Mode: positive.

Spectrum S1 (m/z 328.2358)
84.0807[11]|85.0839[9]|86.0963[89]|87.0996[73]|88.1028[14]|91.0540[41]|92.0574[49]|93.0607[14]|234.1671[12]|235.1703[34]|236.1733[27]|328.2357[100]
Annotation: Fragments with one fitting formula: 91.0540 C7H7+, 86.0963 C5H12N+, 84.0807 C5H10N+. Possible markers: 91.0540 (benzyl or tropylium), 86.0963 (leucine or isoleucine immonium). RT = 3.1 min

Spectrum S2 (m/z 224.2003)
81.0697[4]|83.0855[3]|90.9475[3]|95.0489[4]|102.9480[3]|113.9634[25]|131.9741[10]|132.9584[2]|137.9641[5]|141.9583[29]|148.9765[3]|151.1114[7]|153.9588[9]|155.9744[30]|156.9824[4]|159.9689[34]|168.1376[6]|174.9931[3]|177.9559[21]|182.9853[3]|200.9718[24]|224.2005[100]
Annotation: Ion formula C14H26NO+; adduct and structure open. Much of the strong signal is not assigned to this ion. RT = 4.9 min

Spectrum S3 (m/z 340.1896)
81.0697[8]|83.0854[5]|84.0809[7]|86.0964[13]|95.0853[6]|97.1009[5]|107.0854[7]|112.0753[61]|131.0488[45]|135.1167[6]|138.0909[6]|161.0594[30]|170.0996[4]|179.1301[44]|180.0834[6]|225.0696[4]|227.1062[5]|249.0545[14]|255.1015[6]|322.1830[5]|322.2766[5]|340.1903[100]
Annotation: Ion formula probably C21H26NO3+. RT = 5.1 min.
Peak assignments: 340.1903 = C21H26NO3+ precursor | 255.1015 = C16H15O3+ | 227.1062 = C15H15O2+ | 179.1301 = C11H17NO+• | 161.0594 = C10H9O2+ | 138.0909 = C8H12NO+ | 135.1167 = C10H15+ | 131.0488 = C9H7O+ | 112.0753 = C6H10NO+ | 107.0854 = C8H11+ | 97.1009 = C7H13+ | 95.0853 = C7H11+ | 86.0964 = C5H12N+ | 84.0809 = C5H10N+ | 83.0854 = C6H11+ | 81.0697 = C6H9+

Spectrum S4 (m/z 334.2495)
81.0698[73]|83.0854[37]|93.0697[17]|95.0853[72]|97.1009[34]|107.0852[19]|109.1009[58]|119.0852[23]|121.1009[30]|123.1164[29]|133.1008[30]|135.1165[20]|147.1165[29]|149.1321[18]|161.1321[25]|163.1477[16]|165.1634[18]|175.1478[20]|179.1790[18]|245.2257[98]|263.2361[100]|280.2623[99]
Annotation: Fragments with one fitting formula: 165.1634 C12H21+, 163.1477 C12H19+, 161.1321 C12H17+, 149.1321 C11H17+, 147.1165 C11H15+, 135.1165 C10H15+, 133.1008 C10H13+, 123.1164 C9H15+, 121.1009 C9H13+, 119.0852 C9H11+, 109.1009 C8H13+, 107.0852 C8H11+, 97.1009 C7H13+, 95.0853 C7H11+, 93.0697 C7H9+, 83.0854 C6H11+, 81.0698 C6H9+. RT = 5.3 min

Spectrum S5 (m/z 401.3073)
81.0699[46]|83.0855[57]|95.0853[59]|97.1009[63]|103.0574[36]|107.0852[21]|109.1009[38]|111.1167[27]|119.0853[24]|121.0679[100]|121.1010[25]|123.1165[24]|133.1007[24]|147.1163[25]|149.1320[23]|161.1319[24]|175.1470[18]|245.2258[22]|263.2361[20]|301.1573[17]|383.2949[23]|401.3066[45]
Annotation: Ion formula probably C22H42NO5+. The selected precursor is its M+1 isotope peak. RT = 5.7 min

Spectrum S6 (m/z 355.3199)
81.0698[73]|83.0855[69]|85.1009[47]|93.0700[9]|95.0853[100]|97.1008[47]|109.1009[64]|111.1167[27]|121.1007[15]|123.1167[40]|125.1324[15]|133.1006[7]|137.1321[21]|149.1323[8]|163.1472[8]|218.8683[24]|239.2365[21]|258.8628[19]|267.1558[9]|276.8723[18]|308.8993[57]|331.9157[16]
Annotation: Likely formula C22H42O3 ([M+H]+, ion C22H43O3+). RT = 6.8 min.
Peak assignments: 239.2365 = C16H31O+ | 163.1472 = C12H19+ | 149.1323 = C11H17+ | 137.1321 = C10H17+ | 133.1006 = C10H13+ | 125.1324 = C9H17+ | 123.1167 = C9H15+ | 121.1007 = C9H13+ | 111.1167 = C8H15+ | 109.1009 = C8H13+ | 97.1008 = C7H13+ | 95.0853 = C7H11+ | 93.0700 = C7H9+ | 85.1009 = C6H13+ | 83.0855 = C6H11+ | 81.0698 = C6H9+

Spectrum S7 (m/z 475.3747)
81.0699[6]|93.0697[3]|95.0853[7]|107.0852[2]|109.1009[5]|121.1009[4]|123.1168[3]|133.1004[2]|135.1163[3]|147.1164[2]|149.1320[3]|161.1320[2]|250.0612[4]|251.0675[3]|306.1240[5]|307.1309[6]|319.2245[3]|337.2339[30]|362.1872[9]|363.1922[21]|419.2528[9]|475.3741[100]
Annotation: Fragments with one fitting formula: 161.1320 C12H17+, 149.1320 C11H17+, 147.1164 C11H15+, 135.1163 C10H15+, 133.1004 C10H13+, 123.1168 C9H15+, 121.1009 C9H13+, 109.1009 C8H13+, 107.0852 C8H11+, 95.0853 C7H11+, 93.0697 C7H9+, 81.0699 C6H9+. RT = 6.8 min

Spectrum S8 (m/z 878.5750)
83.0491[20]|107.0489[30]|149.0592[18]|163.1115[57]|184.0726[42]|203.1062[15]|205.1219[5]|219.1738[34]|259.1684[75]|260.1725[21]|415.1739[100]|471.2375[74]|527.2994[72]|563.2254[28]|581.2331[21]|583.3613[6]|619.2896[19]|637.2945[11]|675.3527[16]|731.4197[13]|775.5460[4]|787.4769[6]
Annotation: Fragments with one fitting formula: 163.1115 C11H15O+, 107.0489 C7H7O+, 83.0491 C5H7O+. RT = 7.1 min

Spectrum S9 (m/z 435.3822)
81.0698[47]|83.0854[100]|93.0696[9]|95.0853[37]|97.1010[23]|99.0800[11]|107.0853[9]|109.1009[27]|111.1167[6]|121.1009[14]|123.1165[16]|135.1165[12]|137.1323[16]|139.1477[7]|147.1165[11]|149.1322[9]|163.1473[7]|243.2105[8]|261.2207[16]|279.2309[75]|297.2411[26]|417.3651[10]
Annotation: Ion formula probably C28H51O3+. RT = 7.2 min.
Peak assignments: 297.2411 = C18H33O3+ | 279.2309 = C18H31O2+ | 261.2207 = C18H29O+ | 163.1473 = C12H19+ | 149.1322 = C11H17+ | 147.1165 = C11H15+ | 139.1477 = C10H19+ | 137.1323 = C10H17+ | 135.1165 = C10H15+ | 123.1165 = C9H15+ | 121.1009 = C9H13+ | 111.1167 = C8H15+ | 109.1009 = C8H13+ | 107.0853 = C8H11+ | 99.0800 = C6H11O+ | 97.1010 = C7H13+ | 95.0853 = C7H11+ | 93.0696 = C7H9+ | 83.0854 = C6H11+ | 81.0698 = C6H9+

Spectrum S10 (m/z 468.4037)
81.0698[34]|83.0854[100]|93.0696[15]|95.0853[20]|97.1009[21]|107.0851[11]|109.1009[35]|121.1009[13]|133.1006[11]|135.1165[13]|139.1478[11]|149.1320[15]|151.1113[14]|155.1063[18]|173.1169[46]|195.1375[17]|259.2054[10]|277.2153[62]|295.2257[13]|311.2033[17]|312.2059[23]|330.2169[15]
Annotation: Tentative formulas, best first: C28H54NO4+, score 0.44. Fragments with one fitting formula: 173.1169 C9H17O3+, 155.1063 C9H15O2+, 151.1113 C10H15O+, 149.1320 C11H17+, 139.1478 C10H19+, 135.1165 C10H15+, 133.1006 C10H13+, 121.1009 C9H13+, 109.1009 C8H13+, 107.0851 C8H11+, 97.1009 C7H13+, 95.0853 C7H11+, 93.0696 C7H9+, 83.0854 C6H11+, 81.0698 C6H9+. RT = 7.2 min

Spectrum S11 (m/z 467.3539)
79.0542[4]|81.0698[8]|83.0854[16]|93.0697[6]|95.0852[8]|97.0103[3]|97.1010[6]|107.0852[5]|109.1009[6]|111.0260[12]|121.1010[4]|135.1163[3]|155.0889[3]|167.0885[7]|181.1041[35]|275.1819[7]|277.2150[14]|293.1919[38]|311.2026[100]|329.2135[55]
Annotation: Tentative formulas, best first: C28H51O3S+, score 0.57. The first would be C28H50O3S as [M+H]+. Under C28H51O3S+: assigned ions: 329.2135 C18H33O3S+, 311.2026 C18H31O2S+, 293.1919 C18H29OS+, 277.2150 C18H29O2+, 181.1041 C11H17S+, 167.0885 C10H15S+, 121.1010 C9H13+, 111.0260 C6H7S+, 109.1009 C8H13+, 107.0852 C8H11+, 97.1010 C7H13+, 95.0852 C7H11+, 93.0697 C7H9+, 83.0854 C6H11+, 81.0698 C6H9+. RT = 7.3 min

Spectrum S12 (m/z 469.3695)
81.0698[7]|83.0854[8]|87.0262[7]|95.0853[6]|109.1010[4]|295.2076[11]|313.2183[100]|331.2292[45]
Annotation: Tentative formulas, best first: C28H53O3S+, score 0.51. Under C28H53O3S+: fragments: 331.2292 C18H35O3S+, 313.2183 C18H33O2S+, 295.2076 C18H31OS+, 95.0853 C7H11+, 87.0262 C4H7S+, 83.0854 C6H11+, 81.0698 C6H9+. RT = 7.3 min

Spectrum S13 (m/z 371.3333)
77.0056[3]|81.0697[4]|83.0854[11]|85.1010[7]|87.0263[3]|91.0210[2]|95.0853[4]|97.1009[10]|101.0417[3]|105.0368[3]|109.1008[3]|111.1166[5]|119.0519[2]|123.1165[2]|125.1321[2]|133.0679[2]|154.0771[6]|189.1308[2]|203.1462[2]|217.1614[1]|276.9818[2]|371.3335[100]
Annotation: Ion formula probably C23H47OS+. RT = 7.4 min.
Peak assignments: 371.3335 = C23H47OS+ precursor | 217.1614 = C12H25OS+ | 203.1462 = C11H23OS+ | 189.1308 = C10H21OS+ | 133.0679 = C6H13OS+ | 125.1321 = C9H17+ | 123.1165 = C9H15+ | 119.0519 = C5H11OS+ | 111.1166 = C8H15+ | 109.1008 = C8H13+ | 105.0368 = C4H9OS+ | 101.0417 = C5H9S+ | 97.1009 = C7H13+ | 95.0853 = C7H11+ | 91.0210 = C3H7OS+ | 87.0263 = C4H7S+ | 85.1010 = C6H13+ | 83.0854 = C6H11+ | 81.0697 = C6H9+ | 77.0056 = C2H5OS+

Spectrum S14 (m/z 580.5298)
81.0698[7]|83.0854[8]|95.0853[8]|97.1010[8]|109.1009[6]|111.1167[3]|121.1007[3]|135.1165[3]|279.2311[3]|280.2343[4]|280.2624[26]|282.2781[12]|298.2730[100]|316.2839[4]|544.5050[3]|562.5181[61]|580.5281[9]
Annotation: Probably Cer 36:2;O3, C36H69NO4, as [M+H]+. RT = 7.5 min.
Peak assignments: 580.5281 = C36H70NO4+ precursor | 562.5181 = C36H68NO3+ | 316.2839 = C18H38NO3+ | 298.2730 = C18H36NO2+ | 282.2781 = C18H36NO+ | 280.2624 = C18H34NO+ | 109.1009 = C8H13+ | 97.1010 = C7H13+ | 95.0853 = C7H11+ | 83.0854 = C6H11+ | 81.0698 = C6H9+

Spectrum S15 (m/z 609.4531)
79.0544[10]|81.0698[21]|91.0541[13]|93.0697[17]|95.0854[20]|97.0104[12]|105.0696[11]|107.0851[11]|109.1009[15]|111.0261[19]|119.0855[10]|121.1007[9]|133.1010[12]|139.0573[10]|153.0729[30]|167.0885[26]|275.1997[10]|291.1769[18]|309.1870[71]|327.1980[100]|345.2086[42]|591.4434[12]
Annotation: Tentative formulas, best first: C36H65O5S+, score 0.28. Precursor loses H2O to 591.4434. Fragments with one fitting formula: 133.1010 C10H13+, 121.1007 C9H13+, 119.0855 C9H11+, 109.1009 C8H13+, 107.0851 C8H11+, 105.0696 C8H9+, 95.0854 C7H11+, 93.0697 C7H9+, 91.0541 C7H7+, 81.0698 C6H9+, 79.0544 C6H7+. RT = 7.5 min

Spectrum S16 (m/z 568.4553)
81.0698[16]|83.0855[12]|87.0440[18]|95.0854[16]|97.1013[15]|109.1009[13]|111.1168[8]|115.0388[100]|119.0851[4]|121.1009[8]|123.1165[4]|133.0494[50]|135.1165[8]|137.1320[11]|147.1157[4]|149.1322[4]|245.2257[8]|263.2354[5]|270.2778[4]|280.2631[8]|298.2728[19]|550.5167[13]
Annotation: Ion formula probably C33H62NO6+. RT = 7.6 min.
Peak assignments: 298.2728 = C18H36NO2+ | 280.2631 = C18H34NO+ | 270.2778 = C17H36NO+ | 263.2354 = C18H31O+ | 245.2257 = C18H29+ | 149.1322 = C11H17+ | 147.1157 = C11H15+ | 137.1320 = C10H17+ | 135.1165 = C10H15+ | 133.0494 = C5H9O4+ | 123.1165 = C9H15+ | 121.1009 = C9H13+ | 119.0851 = C9H11+ | 115.0388 = C5H7O3+ | 111.1168 = C8H15+ | 109.1009 = C8H13+ | 97.1013 = C7H13+ | 95.0854 = C7H11+ | 87.0440 = C4H7O2+ | 83.0855 = C6H11+ | 81.0698 = C6H9+

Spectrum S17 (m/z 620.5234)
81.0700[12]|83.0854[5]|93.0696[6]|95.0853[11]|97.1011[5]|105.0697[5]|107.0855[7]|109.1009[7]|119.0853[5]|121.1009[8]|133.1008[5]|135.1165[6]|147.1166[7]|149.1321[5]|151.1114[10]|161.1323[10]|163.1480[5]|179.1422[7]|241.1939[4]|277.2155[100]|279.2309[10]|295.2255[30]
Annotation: Tentative formulas, best first: C38H70NO5+, score 0.87. The first would be C38H66O5 as [M+NH4]+. Under C38H70NO5+: fragment formulas: 295.2255 C18H31O3+, 279.2309 C18H31O2+, 277.2155 C18H29O2+, 241.1939 C18H25+, 179.1422 C12H19O+, 163.1480 C12H19+, 161.1323 C12H17+, 151.1114 C10H15O+, 149.1321 C11H17+, 147.1166 C11H15+, 135.1165 C10H15+, 133.1008 C10H13+, 121.1009 C9H13+, 119.0853 C9H11+, 109.1009 C8H13+, 107.0855 C8H11+, 105.0697 C8H9+, 97.1011 C7H13+, 95.0853 C7H11+, 93.0696 C7H9+, 83.0854 C6H11+, 81.0700 C6H9+. RT = 7.6 min

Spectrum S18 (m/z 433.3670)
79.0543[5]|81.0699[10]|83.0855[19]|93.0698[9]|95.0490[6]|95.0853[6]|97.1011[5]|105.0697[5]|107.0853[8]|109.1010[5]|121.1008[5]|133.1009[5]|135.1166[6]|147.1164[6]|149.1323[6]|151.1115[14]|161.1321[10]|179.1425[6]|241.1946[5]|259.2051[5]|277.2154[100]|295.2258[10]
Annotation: Ion formula probably C28H49O3+. RT = 7.6 min.
Peak assignments: 295.2258 = C18H31O3+ | 277.2154 = C18H29O2+ | 259.2051 = C18H27O+ | 179.1425 = C12H19O+ | 161.1321 = C12H17+ | 151.1115 = C10H15O+ | 149.1323 = C11H17+ | 147.1164 = C11H15+ | 135.1166 = C10H15+ | 133.1009 = C10H13+ | 121.1008 = C9H13+ | 109.1010 = C8H13+ | 107.0853 = C8H11+ | 105.0697 = C8H9+ | 97.1011 = C7H13+ | 95.0853 = C7H11+ | 95.0490 = C6H7O+ | 93.0698 = C7H9+ | 83.0855 = C6H11+ | 81.0699 = C6H9+ | 79.0543 = C6H7+

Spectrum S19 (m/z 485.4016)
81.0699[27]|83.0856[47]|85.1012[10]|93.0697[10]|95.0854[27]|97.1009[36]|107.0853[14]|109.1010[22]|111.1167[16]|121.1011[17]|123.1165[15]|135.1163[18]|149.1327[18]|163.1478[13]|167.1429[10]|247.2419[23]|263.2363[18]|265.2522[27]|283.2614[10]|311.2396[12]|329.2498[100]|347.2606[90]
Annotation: Tentative formulas, best first: C29H57O3S+, score 0.20. Fragments with one fitting formula: 167.1429 C11H19O+, 163.1478 C12H19+, 149.1327 C11H17+, 135.1163 C10H15+, 123.1165 C9H15+, 121.1011 C9H13+, 111.1167 C8H15+, 109.1010 C8H13+, 107.0853 C8H11+, 97.1009 C7H13+, 95.0854 C7H11+, 93.0697 C7H9+, 85.1012 C6H13+, 83.0856 C6H11+, 81.0699 C6H9+. RT = 7.7 min

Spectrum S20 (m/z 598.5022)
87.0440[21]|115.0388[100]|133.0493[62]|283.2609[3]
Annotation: Ion formula probably C35H68NO6+. RT = 7.7 min.
Peak assignments: 133.0493 = C5H9O4+ | 115.0388 = C5H7O3+ | 87.0440 = C4H7O2+
Structure candidates for C35H64O6 [M+NH4]+, most likely first: Corossoline, CCCCCCCCCCCCC(O)C1CCC(C(O)CCCCC(O)CCCCCCCC2=CC(C)OC2=O)O1 0.11 | Giganin, CCCCCCCCCCCCCCC(O)C(O)CCC=CCCC(O)CCCCCC(O)CC1=CC(C)OC1=O 0.04 | Murisolin, CCCCCCCCCCCCC(O)C1CCC(C(O)CCCCCCCCCCC(O)CC2=CC(C)OC2=O)O1 0.03 | none of these 0.82

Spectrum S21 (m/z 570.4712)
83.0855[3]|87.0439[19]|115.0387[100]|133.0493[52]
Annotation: Fragments with one fitting formula: 115.0387 C5H7O3+, 87.0439 C4H7O2+. RT = 7.7 min

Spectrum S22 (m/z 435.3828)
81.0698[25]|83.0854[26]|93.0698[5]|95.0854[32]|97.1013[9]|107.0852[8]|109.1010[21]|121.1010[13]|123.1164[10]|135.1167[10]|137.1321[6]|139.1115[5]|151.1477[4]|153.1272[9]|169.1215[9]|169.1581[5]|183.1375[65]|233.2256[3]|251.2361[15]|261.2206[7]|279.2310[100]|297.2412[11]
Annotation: Ion formula probably C28H51O3+. RT = 7.8 min.
Peak assignments: 297.2412 = C18H33O3+ | 279.2310 = C18H31O2+ | 261.2206 = C18H29O+ | 251.2361 = C17H31O+ | 183.1375 = C11H19O2+ | 169.1581 = C11H21O+ | 169.1215 = C10H17O2+ | 153.1272 = C10H17O+ | 151.1477 = C11H19+ | 139.1115 = C9H15O+ | 137.1321 = C10H17+ | 135.1167 = C10H15+ | 123.1164 = C9H15+ | 121.1010 = C9H13+ | 109.1010 = C8H13+ | 107.0852 = C8H11+ | 97.1013 = C7H13+ | 95.0854 = C7H11+ | 93.0698 = C7H9+ | 83.0854 = C6H11+ | 81.0698 = C6H9+

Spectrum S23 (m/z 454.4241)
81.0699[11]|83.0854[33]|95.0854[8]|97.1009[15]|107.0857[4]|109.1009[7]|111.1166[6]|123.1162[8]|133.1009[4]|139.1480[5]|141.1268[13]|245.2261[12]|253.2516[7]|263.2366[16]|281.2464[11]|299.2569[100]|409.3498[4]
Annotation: Ion formula probably C28H56NO3+. RT = 7.9 min.
Peak assignments: 299.2569 = C18H35O3+ | 281.2464 = C18H33O2+ | 253.2516 = C17H33O+ | 245.2261 = C18H29+ | 141.1268 = C9H17O+ | 139.1480 = C10H19+ | 123.1162 = C9H15+ | 111.1166 = C8H15+ | 109.1009 = C8H13+ | 97.1009 = C7H13+ | 95.0854 = C7H11+ | 83.0854 = C6H11+ | 81.0699 = C6H9+

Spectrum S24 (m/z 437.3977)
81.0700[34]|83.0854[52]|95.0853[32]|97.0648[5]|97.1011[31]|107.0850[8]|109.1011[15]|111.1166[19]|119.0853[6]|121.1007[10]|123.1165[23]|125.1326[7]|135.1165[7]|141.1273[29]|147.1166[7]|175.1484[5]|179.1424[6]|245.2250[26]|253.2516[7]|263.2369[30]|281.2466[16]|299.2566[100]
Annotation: Ion formula probably C28H53O3+. RT = 7.9 min.
Peak assignments: 299.2566 = C18H35O3+ | 281.2466 = C18H33O2+ | 263.2369 = C18H31O+ | 253.2516 = C17H33O+ | 179.1424 = C12H19O+ | 175.1484 = C13H19+ | 147.1166 = C11H15+ | 141.1273 = C9H17O+ | 135.1165 = C10H15+ | 125.1326 = C9H17+ | 123.1165 = C9H15+ | 121.1007 = C9H13+ | 119.0853 = C9H11+ | 111.1166 = C8H15+ | 109.1011 = C8H13+ | 107.0850 = C8H11+ | 97.1011 = C7H13+ | 97.0648 = C6H9O+ | 95.0853 = C7H11+ | 83.0854 = C6H11+ | 81.0700 = C6H9+

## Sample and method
Source: Homo sapiens
MS platform: Q Exactive
Material: tooth powder
Extract: methanol-water (1:1)
Clinical group: no disease reported
Method: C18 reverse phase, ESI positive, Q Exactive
Title: phase2 1000 teeth
Keywords: Teeth, Stains
